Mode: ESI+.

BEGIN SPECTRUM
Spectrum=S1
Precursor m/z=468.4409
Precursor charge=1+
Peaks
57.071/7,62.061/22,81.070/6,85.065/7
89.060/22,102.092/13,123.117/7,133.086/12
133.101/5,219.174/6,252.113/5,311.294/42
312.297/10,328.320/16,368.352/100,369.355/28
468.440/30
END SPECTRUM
Ion formula C29H58NO3+; adduct and structure open. RT 53.8 min.

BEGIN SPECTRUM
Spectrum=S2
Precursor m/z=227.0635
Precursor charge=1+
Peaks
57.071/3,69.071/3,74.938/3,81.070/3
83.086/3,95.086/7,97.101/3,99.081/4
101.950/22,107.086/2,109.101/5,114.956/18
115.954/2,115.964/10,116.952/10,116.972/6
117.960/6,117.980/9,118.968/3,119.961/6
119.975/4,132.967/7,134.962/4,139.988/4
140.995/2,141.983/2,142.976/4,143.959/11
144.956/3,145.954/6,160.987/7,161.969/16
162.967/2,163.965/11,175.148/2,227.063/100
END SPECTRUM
Not annotated. RT 53.9 min.

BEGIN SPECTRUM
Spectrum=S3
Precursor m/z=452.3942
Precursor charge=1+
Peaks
57.071/10 <C4H9+>,71.086/7 <C5H11+>,81.070/12 <C6H9+>,85.102/5 <C6H13+>
88.022/5,88.076/7,89.060/100,94.065/6
95.086/9 <C7H11+>,109.101/5 <C8H13+>,116.107/12,119.061/10
123.117/18 <C9H15+>,133.086/61,151.096/5 <C6H15O4+>,177.112/7
195.092/13,195.120/4,212.118/69,213.121/22
219.174/87 <C15H23O+>,239.148/13,311.293/5,450.348/4
END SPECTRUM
Ion formula probably C24H54NO6+. This spectrum alone may not be enough to confirm it. RT 53.9 min.
Ranked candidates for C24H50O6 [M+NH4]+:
  CCCCCCCCCCCCCCOCCOCCOCCOCCOCCO, p=0.28
  something else, p=0.72

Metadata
Sample origin: Nelumbo nucifera
Instrument: Q Exactive
Study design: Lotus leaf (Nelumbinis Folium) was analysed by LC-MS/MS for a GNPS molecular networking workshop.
Material: leaf
Method: Q Exactive
Project: Workshop molecular network
